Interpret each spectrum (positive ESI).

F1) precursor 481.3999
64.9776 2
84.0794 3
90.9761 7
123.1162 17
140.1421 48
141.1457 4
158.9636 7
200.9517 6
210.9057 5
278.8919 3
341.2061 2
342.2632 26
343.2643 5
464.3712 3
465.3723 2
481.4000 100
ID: Likely formula C28H52N2O4 ([M+H]+, ion C28H53N2O4+). RT = 731 s

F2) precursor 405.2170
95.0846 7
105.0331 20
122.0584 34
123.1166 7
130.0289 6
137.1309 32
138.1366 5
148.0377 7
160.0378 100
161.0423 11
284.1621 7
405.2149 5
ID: Composition C25H29N2O3+; not identified further. A better scan would help confirm this. RT = 375 s

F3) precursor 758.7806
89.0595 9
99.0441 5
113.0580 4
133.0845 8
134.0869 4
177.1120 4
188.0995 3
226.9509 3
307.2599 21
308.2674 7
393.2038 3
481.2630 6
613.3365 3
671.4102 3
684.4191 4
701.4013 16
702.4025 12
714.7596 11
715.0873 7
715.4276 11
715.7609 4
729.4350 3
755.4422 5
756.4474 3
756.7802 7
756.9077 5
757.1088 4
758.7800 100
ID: Small ions: 99.0441 C5H7O2+, 89.0595 C4H9O2+. Possible markers: 89.0595 (polyethylene glycol unit). No formula scored well. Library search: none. RT = 385 s

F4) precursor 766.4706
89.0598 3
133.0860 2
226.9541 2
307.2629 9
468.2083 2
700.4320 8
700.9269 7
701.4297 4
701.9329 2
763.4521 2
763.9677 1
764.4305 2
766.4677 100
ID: Small ions: 133.0860 C6H13O3+, 89.0598 C4H9O2+. Possible markers: 133.0860 (polyethylene glycol unit), 89.0598 (polyethylene glycol unit). No formula scored well. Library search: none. RT = 402 s

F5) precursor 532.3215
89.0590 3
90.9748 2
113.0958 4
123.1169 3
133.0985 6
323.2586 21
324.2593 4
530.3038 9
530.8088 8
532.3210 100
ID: Small ions: 123.1169 C9H15+, 113.0958 C7H13O+. No formula scored well. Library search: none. RT = 348 s

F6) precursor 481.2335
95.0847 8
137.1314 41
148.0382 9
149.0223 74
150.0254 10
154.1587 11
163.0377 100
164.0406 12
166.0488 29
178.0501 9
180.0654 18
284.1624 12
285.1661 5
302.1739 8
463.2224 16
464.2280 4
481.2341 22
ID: Losses from the precursor: H2O to 463.2224. Small ions: 154.1587 C10H20N+. No formula scored well. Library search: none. RT = 320 s

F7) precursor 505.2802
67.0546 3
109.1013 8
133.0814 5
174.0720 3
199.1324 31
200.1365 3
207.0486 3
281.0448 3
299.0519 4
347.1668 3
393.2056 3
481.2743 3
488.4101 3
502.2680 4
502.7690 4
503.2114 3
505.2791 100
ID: Small ions: 109.1013 C8H13+, 67.0546 C5H7+. No formula scored well. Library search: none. RT = 301 s

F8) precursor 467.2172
95.0844 6
137.1314 32 C10H17+
148.0381 14
149.0222 100 C8H5O3+
150.0255 10
154.1581 9 C10H20N+
166.0486 32
178.0490 9 C9H8NO3+
284.1635 25 C18H22NO2+
285.1675 5
302.1744 13 C18H24NO3+
314.0654 6 C16H12NO6+
449.2067 15 C26H29N2O5+ (H2O lost)
450.2099 6
467.2166 7 C26H31N2O6+ precursor
ID: Ion formula probably C26H31N2O6+. This ion alone may not settle the call. RT = 288 s

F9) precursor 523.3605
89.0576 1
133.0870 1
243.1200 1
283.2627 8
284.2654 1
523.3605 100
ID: Formula candidates: C34H51O2S+, score 0.13. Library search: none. RT = 484 s

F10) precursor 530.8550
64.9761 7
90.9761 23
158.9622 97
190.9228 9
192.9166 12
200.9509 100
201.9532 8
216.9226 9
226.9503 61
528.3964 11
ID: Reads as inorganic or metal-containing ion. RT = 633 s

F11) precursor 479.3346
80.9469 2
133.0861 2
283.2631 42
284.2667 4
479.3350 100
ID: Formula candidates: C26H48NaO6+, score 0.11. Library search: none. RT = 485 s

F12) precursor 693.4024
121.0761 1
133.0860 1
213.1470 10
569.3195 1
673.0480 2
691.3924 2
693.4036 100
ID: Small ions: 133.0860 C6H13O3+, 121.0761 C7H9N2+. No formula scored well. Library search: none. RT = 306 s

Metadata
Source given for the study: Marine Sediment
Acquired on: impact
Run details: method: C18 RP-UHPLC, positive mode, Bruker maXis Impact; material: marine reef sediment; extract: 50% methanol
Dataset: SEED Sediment Samples Dec 2018
Repository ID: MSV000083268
